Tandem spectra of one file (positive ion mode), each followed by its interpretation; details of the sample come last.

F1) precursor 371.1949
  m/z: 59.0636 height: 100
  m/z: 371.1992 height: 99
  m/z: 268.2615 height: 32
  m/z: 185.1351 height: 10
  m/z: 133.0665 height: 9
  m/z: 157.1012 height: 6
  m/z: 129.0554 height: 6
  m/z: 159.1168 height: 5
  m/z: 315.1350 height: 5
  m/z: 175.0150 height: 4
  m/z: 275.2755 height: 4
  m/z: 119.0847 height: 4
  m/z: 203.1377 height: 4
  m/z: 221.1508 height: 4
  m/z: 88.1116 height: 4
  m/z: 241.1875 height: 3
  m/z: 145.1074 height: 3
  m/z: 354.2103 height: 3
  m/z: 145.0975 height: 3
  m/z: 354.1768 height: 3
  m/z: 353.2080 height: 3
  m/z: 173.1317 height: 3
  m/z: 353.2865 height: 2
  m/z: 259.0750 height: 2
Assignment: Small ions: 157.1012 C12H13+, 129.0554 C6H9O3+. Retention 1.0 min.

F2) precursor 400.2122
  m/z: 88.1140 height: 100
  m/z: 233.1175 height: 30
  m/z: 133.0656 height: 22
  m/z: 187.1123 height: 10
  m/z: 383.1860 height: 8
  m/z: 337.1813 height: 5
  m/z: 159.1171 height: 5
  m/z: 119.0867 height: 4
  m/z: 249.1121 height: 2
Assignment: Best ion formula, uncertain: C23H30NO5+. Retention 1.1 min.

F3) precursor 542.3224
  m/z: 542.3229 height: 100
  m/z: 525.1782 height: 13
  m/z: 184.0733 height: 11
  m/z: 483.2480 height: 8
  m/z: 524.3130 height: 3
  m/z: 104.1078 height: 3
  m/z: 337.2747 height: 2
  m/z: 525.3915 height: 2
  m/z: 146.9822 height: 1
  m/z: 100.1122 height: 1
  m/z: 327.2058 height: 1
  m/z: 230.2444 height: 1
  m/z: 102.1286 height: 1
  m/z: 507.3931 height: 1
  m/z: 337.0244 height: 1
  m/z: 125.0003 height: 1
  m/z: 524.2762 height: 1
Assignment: Best ion formula, uncertain: C28H49NO7P+. Retention 1.1 min.

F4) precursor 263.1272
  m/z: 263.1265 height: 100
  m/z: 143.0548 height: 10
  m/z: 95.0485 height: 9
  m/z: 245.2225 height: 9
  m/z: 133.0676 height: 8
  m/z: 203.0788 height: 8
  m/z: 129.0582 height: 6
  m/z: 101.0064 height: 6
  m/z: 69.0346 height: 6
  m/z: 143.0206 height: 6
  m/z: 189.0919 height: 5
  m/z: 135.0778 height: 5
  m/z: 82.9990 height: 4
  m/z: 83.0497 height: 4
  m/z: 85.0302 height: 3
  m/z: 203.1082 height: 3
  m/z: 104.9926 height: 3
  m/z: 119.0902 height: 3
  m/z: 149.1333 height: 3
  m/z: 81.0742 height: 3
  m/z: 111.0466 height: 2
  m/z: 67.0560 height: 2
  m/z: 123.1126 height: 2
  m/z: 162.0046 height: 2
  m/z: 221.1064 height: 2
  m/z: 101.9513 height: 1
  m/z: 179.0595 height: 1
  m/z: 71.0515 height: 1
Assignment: Composition C15H19O4+; not identified further. This scan alone may not settle the call. Retention 1.1 min.

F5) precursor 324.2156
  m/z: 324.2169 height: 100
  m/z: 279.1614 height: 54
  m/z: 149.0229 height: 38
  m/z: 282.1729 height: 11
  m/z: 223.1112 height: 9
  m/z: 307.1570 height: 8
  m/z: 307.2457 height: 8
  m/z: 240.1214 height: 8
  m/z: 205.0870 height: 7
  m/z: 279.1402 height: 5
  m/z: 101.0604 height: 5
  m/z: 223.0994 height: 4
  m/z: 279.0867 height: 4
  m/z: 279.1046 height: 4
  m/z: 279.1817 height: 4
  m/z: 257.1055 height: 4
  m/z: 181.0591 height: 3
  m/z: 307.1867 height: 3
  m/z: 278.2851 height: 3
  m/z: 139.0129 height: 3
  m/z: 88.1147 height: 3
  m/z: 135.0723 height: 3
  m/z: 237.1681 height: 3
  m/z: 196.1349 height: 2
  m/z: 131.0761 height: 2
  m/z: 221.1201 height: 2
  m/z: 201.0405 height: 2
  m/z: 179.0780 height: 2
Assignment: Composition C18H30NO4+; not identified further. This scan alone may not settle the call. Retention 1.1 min.
Peak assignments: 101.0604 C5H9O2+; 149.0229 C8H5O3+ (C10H25NO lost); 196.1349 C11H18NO2+ (C7H12O2 lost); 279.1614 C16H23O4+ (C2H7N lost); 324.2169 C18H30NO4+ (precursor)

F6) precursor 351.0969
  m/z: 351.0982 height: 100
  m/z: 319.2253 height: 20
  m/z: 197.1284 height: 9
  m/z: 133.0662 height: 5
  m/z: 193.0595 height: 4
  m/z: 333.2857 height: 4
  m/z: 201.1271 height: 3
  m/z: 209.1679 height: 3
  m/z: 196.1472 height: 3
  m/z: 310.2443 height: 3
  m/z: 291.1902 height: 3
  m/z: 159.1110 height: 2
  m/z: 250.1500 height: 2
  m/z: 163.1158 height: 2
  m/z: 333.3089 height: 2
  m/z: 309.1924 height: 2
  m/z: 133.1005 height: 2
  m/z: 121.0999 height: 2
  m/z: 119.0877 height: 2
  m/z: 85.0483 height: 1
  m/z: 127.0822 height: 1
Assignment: Best ion formula, uncertain: C19H20KO4+. This ion alone may not settle the call. Retention 1.1 min.

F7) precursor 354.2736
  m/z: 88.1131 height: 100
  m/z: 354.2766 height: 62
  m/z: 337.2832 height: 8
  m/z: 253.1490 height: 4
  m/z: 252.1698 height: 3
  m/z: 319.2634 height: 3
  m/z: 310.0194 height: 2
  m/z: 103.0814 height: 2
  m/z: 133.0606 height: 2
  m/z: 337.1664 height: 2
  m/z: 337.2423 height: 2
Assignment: Candidate ion formulas, none certain: C19H36N3O3+, score 0.09. Small ions: 88.1131 C5H14N+. Retention 1.1 min.

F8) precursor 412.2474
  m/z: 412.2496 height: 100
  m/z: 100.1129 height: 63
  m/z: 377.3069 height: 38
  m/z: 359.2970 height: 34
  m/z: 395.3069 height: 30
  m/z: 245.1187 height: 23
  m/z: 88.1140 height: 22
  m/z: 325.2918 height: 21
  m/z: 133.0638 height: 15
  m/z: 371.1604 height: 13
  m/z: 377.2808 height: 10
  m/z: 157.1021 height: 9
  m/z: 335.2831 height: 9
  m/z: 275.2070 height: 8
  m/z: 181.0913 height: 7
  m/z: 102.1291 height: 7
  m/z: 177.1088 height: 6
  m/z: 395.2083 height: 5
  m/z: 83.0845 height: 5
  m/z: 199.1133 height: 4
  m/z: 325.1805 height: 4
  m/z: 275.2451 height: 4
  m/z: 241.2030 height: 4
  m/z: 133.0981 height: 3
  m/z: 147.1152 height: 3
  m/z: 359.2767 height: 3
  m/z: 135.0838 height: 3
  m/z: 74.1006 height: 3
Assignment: Small ions: 157.1021 C12H13+, 102.1291 C6H16N+, 100.1129 C6H14N+. Retention 1.1 min.

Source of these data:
Organism: Homo sapiens
This injection: method: reversed-phase LC-MS, positive mode, QTOF; material: plasma; clinical group: healthy control; treatment: rest
Study: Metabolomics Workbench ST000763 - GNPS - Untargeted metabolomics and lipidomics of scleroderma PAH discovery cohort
